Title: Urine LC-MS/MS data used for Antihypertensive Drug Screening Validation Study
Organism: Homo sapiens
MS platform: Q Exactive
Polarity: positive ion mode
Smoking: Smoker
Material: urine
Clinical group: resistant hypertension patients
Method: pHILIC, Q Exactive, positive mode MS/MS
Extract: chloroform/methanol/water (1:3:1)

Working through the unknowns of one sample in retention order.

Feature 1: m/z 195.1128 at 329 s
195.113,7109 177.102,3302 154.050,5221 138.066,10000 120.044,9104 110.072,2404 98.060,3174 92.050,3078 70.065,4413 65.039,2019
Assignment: By mass alone: 138.066 C6H8N3O+, 120.044 C7H6NO+, 98.060 C5H8NO+, 92.050 C6H6N+, 70.065 C4H8N+, 65.039 C5H5+. Commonly read as 70.065 (proline immonium), though other structures fit.

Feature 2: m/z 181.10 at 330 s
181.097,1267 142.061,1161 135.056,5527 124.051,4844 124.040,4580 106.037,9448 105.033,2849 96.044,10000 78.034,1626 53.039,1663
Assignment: By mass alone: 53.039 C4H5+.

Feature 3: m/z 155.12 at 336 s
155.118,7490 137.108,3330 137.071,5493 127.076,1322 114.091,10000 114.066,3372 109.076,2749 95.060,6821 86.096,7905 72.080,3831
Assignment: By mass alone: 109.076 C6H9N2+.
